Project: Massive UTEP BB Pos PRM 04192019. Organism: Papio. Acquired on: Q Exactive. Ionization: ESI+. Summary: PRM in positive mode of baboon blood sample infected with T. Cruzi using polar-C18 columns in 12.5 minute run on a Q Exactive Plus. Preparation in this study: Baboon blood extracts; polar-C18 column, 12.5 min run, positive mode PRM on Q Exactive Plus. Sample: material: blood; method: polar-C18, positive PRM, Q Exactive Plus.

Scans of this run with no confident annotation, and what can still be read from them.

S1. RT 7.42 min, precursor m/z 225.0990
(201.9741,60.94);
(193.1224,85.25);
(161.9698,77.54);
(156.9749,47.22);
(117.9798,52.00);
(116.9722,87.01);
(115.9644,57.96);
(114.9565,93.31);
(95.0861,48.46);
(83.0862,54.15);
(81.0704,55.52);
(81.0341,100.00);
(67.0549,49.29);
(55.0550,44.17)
Likely inorganic or metal-containing ion. A better scan would help confirm this. Estimated probability 0.78.

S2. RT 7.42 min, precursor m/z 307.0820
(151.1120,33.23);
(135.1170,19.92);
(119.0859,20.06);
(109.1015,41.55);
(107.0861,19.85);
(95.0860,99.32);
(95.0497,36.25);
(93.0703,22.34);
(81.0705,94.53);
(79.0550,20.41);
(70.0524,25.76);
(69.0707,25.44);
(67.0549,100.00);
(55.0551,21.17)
Ranked ion formulas (unconfirmed): C15H15O7+ 0.67. Under C15H15O7+: assigned ions: 119.0859 C9H11+, 107.0861 C8H11+, 95.0860 C7H11+, 95.0497 C6H7O+, 93.0703 C7H9+, 81.0705 C6H9+, 79.0550 C6H7+, 69.0707 C5H9+, 67.0549 C5H7+, 55.0551 C4H7+. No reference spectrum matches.

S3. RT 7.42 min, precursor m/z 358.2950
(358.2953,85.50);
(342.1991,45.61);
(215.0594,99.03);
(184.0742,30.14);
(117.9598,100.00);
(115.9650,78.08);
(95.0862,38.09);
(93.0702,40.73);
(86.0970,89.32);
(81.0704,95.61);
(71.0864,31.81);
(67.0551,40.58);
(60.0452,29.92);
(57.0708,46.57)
Fragments with one fitting formula: 95.0862 C7H11+, 93.0702 C7H9+, 86.0970 C5H12N+, 81.0704 C6H9+, 71.0864 C5H11+, 67.0551 C5H7+, 60.0452 C2H6NO+, 57.0708 C4H9+. Formula: undetermined. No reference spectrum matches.

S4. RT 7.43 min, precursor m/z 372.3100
(323.2221,100.00);
(305.2114,77.10);
(291.1959,37.35);
(287.2008,38.99);
(273.1850,74.46);
(255.1744,34.74);
(135.1170,39.92) [C10H15+];
(121.1014,55.71) [C9H13+];
(107.0859,39.62) [C8H11+];
(95.0860,47.75) [C7H11+];
(93.0704,56.20) [C7H9+];
(81.0705,69.82) [C6H9+];
(79.0549,44.02) [C6H7+];
(67.0550,46.73) [C5H7+]
Ion formula probably C21H42NO4+. A better scan would help confirm this. Estimated probability 0.86.

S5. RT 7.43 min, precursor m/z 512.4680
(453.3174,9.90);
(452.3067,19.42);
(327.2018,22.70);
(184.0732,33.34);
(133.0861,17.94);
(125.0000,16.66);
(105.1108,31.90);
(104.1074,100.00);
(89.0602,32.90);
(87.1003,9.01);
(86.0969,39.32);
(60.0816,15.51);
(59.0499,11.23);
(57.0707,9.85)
Fragments with one fitting formula: 104.1074 C5H14NO+, 89.0602 C4H9O2+, 86.0969 C5H12N+, 60.0816 C3H10N+, 59.0499 C3H7O+, 57.0707 C4H9+. Possible markers: 104.1074 (choline), 89.0602 (polyethylene glycol unit). Formula: undetermined. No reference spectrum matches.

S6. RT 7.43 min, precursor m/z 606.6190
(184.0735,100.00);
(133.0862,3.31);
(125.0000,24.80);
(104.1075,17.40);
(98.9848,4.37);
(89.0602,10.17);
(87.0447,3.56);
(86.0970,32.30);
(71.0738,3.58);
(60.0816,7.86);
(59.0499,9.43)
Fragments with one fitting formula: 104.1075 C5H14NO+, 89.0602 C4H9O2+, 86.0970 C5H12N+, 60.0816 C3H10N+, 59.0499 C3H7O+. Possible markers: 104.1075 (choline). Formula: undetermined. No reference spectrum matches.

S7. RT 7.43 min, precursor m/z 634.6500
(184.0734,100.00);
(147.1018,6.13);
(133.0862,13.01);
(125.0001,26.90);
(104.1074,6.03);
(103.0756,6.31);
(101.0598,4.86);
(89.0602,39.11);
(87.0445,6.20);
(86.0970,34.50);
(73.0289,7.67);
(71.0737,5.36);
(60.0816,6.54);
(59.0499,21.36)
Fragments with one fitting formula: 104.1074 C5H14NO+, 89.0602 C4H9O2+, 87.0445 C4H7O2+, 86.0970 C5H12N+, 73.0289 C3H5O2+, 60.0816 C3H10N+, 59.0499 C3H7O+. Possible markers: 89.0602 (polyethylene glycol unit). Formula: undetermined. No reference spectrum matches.

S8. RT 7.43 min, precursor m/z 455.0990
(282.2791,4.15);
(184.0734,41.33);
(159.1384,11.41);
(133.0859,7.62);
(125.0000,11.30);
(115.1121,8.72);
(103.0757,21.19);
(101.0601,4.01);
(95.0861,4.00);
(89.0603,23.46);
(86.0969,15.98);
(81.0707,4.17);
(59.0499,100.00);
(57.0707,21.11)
Fragments with one fitting formula: 89.0603 C4H9O2+, 86.0969 C5H12N+, 59.0499 C3H7O+, 57.0707 C4H9+. Possible markers: 89.0603 (polyethylene glycol unit). Formula: undetermined. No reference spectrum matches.

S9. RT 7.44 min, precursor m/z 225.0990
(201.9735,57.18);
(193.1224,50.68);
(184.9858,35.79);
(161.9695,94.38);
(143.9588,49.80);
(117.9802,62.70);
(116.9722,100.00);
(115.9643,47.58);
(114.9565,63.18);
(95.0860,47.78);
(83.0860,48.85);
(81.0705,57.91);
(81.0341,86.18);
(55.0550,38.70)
Likely inorganic or metal-containing ion. A better scan would help confirm this. Estimated probability 0.78.

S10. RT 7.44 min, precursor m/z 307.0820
(123.1170,21.47);
(121.1015,23.24);
(109.1016,29.49);
(107.0860,20.53) [C8H11+];
(95.0860,100.00) [C7H11+];
(95.0496,26.88) [C6H7O+];
(93.0703,31.88) [C7H9+];
(81.0705,94.34) [C6H9+];
(79.0549,27.22) [C6H7+];
(70.0532,22.14);
(69.0706,22.09) [C5H9+];
(67.0549,83.89) [C5H7+];
(57.0708,10.08) [C4H9+];
(55.0550,18.59) [C4H7+]
Ion formula probably C15H15O7+. The call may need more than this one scan. Estimated probability 0.60.

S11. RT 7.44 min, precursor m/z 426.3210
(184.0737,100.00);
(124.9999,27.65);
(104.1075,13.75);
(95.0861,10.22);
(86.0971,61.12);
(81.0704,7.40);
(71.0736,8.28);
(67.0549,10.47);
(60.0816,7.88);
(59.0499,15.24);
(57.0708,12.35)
Fragments with one fitting formula: 104.1075 C5H14NO+, 95.0861 C7H11+, 86.0971 C5H12N+, 81.0704 C6H9+, 67.0549 C5H7+, 60.0816 C3H10N+, 59.0499 C3H7O+, 57.0708 C4H9+. Formula: undetermined. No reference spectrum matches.

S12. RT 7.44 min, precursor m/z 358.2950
(342.1956,47.80);
(215.0596,100.00);
(184.0738,26.72);
(120.0660,94.38) [C4H10NO3+];
(117.9597,92.49);
(115.9641,49.32);
(102.0554,27.93) [C4H8NO2+];
(91.0545,40.84) [C7H7+];
(86.0970,54.99) [C5H12N+];
(81.0704,47.00) [C6H9+];
(74.9381,31.98);
(74.0604,47.14) [C3H8NO+];
(69.0704,37.16) [C5H9+];
(67.0548,37.67) [C5H7+]
Ion formula probably C20H40NO4+. Estimated probability 0.86.

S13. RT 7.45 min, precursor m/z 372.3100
(323.2218,100.00);
(305.2115,73.97);
(291.1958,35.16);
(287.2010,33.76);
(273.1847,81.54);
(135.1169,34.01) [C10H15+];
(121.1014,53.12) [C9H13+];
(107.0859,43.51) [C8H11+];
(95.0861,53.17) [C7H11+];
(93.0704,64.11) [C7H9+];
(81.0705,77.69) [C6H9+];
(79.0549,39.28) [C6H7+];
(69.0705,37.11) [C5H9+];
(67.0550,51.46) [C5H7+]
Ion formula probably C21H42NO4+. A better scan would help confirm this. Estimated probability 0.86.

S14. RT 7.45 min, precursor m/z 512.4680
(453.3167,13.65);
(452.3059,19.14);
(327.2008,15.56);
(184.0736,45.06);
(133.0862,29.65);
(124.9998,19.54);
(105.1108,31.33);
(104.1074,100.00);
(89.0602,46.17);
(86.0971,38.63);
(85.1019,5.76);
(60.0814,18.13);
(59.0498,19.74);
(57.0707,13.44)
Fragments with one fitting formula: 104.1074 C5H14NO+, 89.0602 C4H9O2+, 86.0971 C5H12N+, 85.1019 C6H13+, 60.0814 C3H10N+, 59.0498 C3H7O+, 57.0707 C4H9+. Possible markers: 104.1074 (choline), 89.0602 (polyethylene glycol unit). Formula: undetermined. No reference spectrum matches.

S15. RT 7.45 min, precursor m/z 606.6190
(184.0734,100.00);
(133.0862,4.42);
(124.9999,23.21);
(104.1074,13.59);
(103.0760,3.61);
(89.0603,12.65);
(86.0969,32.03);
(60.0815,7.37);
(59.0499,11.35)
Fragments with one fitting formula: 104.1074 C5H14NO+, 89.0603 C4H9O2+, 86.0969 C5H12N+, 60.0815 C3H10N+, 59.0499 C3H7O+. Formula: undetermined. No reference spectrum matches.

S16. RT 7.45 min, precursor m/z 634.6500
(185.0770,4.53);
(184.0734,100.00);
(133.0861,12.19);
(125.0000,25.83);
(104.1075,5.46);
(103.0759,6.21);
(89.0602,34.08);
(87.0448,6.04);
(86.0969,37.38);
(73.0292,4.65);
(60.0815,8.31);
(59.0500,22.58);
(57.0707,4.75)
Fragments with one fitting formula: 104.1075 C5H14NO+, 89.0602 C4H9O2+, 87.0448 C4H7O2+, 86.0969 C5H12N+, 60.0815 C3H10N+, 59.0500 C3H7O+. Possible markers: 89.0602 (polyethylene glycol unit). Formula: undetermined. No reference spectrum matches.

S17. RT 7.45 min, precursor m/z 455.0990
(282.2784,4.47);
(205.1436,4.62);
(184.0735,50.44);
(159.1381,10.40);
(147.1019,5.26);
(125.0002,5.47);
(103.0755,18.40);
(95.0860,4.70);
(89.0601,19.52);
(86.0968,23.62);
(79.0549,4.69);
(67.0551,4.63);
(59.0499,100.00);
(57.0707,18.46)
Fragments with one fitting formula: 89.0601 C4H9O2+, 86.0968 C5H12N+, 59.0499 C3H7O+, 57.0707 C4H9+. Possible markers: 89.0601 (polyethylene glycol unit). Formula: undetermined. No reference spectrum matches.

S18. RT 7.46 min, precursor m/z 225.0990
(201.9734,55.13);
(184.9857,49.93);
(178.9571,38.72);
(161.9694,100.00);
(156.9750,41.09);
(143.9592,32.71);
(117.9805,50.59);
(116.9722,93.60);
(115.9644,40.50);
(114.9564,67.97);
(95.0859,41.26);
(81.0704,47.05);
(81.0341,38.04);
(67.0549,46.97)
Likely inorganic or metal-containing ion. A better scan would help confirm this. Estimated probability 0.78.

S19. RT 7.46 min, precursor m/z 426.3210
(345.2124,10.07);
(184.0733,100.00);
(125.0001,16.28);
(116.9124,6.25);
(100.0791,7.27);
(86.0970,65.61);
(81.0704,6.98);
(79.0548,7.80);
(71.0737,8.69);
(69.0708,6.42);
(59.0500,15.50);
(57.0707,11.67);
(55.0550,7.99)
Fragments with one fitting formula: 86.0970 C5H12N+, 81.0704 C6H9+, 79.0548 C6H7+, 69.0708 C5H9+, 59.0500 C3H7O+, 57.0707 C4H9+, 55.0550 C4H7+. Formula: undetermined. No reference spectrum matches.

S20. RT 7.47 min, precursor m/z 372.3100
(323.2213,84.23);
(305.2113,88.13);
(273.1844,58.69);
(263.2367,55.42) [C18H31O+];
(135.1171,51.07) [C10H15+];
(121.1014,89.45) [C9H13+];
(107.0858,58.45) [C8H11+];
(95.0860,88.43) [C7H11+];
(93.0703,85.69) [C7H9+];
(81.0704,100.00) [C6H9+];
(79.0549,61.91) [C6H7+];
(69.0706,56.01) [C5H9+];
(67.0549,81.10) [C5H7+];
(55.0549,42.29) [C4H7+]
C21H42NO4+; most likely C21H38O4 as [M+NH4]+. No structure assigned. Estimated probability 0.74.

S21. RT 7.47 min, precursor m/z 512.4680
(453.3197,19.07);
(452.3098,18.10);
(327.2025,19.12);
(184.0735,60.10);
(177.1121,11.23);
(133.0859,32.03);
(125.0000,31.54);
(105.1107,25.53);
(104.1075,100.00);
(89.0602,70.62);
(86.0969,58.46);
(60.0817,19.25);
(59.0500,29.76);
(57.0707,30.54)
Fragments with one fitting formula: 104.1075 C5H14NO+, 89.0602 C4H9O2+, 86.0969 C5H12N+, 60.0817 C3H10N+, 59.0500 C3H7O+, 57.0707 C4H9+. Possible markers: 104.1075 (choline), 89.0602 (polyethylene glycol unit). Formula: undetermined. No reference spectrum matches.

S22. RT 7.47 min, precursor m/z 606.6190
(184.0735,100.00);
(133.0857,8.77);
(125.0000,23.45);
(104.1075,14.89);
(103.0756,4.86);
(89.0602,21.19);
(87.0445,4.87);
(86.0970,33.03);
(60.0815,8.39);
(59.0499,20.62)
Fragments with one fitting formula: 104.1075 C5H14NO+, 89.0602 C4H9O2+, 86.0970 C5H12N+, 60.0815 C3H10N+, 59.0499 C3H7O+. Possible markers: 89.0602 (polyethylene glycol unit). Formula: undetermined. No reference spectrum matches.

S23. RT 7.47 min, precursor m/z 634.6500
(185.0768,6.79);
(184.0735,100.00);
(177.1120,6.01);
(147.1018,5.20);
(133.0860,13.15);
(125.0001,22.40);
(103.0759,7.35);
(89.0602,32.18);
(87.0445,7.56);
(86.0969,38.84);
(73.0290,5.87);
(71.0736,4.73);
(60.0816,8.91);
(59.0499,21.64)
Fragments with one fitting formula: 89.0602 C4H9O2+, 87.0445 C4H7O2+, 86.0969 C5H12N+, 73.0290 C3H5O2+, 60.0816 C3H10N+, 59.0499 C3H7O+. Possible markers: 89.0602 (polyethylene glycol unit). Formula: undetermined. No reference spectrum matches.

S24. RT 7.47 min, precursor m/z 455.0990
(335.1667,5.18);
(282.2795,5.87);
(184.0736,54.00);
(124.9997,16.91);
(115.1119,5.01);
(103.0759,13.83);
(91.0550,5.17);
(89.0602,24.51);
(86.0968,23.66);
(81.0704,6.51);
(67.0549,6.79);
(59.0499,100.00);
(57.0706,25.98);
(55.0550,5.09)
Fragments with one fitting formula: 91.0550 C7H7+, 89.0602 C4H9O2+, 86.0968 C5H12N+, 81.0704 C6H9+, 67.0549 C5H7+, 59.0499 C3H7O+, 57.0706 C4H9+, 55.0550 C4H7+. Possible markers: 89.0602 (polyethylene glycol unit). Formula: undetermined. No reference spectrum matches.

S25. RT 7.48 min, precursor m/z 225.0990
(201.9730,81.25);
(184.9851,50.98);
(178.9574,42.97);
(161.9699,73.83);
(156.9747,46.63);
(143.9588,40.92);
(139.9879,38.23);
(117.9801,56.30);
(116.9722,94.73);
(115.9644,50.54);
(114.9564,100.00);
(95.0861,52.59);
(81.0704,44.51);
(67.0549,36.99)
Likely inorganic or metal-containing ion. A better scan would help confirm this. Estimated probability 0.78.

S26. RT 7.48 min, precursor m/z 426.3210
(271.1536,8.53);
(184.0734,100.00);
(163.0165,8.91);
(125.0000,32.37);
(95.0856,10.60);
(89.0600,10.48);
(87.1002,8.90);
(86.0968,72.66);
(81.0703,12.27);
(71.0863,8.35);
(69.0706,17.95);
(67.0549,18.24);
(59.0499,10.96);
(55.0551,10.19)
Fragments with one fitting formula: 95.0856 C7H11+, 89.0600 C4H9O2+, 86.0968 C5H12N+, 81.0703 C6H9+, 71.0863 C5H11+, 69.0706 C5H9+, 67.0549 C5H7+, 59.0499 C3H7O+, 55.0551 C4H7+. Formula: undetermined. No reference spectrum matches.

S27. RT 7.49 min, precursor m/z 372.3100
(323.2217,70.12);
(305.2108,82.86);
(277.2160,66.65) [C18H29O2+];
(273.1842,59.38);
(135.1169,47.39) [C10H15+];
(121.1014,95.31) [C9H13+];
(107.0861,70.26) [C8H11+];
(105.0703,43.02) [C8H9+];
(95.0859,90.92) [C7H11+];
(93.0703,99.85) [C7H9+];
(81.0704,100.00) [C6H9+];
(79.0549,53.81) [C6H7+];
(69.0706,52.25) [C5H9+];
(67.0549,79.49) [C5H7+]
C21H42NO4+; most likely C21H38O4 as [M+NH4]+. No structure assigned. Estimated probability 0.81.

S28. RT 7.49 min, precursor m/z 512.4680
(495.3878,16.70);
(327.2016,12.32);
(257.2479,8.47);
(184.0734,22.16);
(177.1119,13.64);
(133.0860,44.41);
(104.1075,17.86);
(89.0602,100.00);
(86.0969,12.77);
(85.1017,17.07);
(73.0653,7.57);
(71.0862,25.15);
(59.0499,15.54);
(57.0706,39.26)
Fragments with one fitting formula: 104.1075 C5H14NO+, 89.0602 C4H9O2+, 86.0969 C5H12N+, 85.1017 C6H13+, 71.0862 C5H11+, 59.0499 C3H7O+, 57.0706 C4H9+. Possible markers: 104.1075 (choline), 89.0602 (polyethylene glycol unit). Formula: undetermined. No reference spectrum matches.

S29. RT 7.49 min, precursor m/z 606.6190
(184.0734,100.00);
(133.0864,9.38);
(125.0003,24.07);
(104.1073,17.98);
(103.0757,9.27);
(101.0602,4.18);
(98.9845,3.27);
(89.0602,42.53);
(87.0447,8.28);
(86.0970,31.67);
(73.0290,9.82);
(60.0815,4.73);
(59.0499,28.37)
Fragments with one fitting formula: 104.1073 C5H14NO+, 89.0602 C4H9O2+, 87.0447 C4H7O2+, 86.0970 C5H12N+, 73.0290 C3H5O2+, 59.0499 C3H7O+. Possible markers: 104.1073 (choline), 89.0602 (polyethylene glycol unit). Formula: undetermined. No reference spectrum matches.
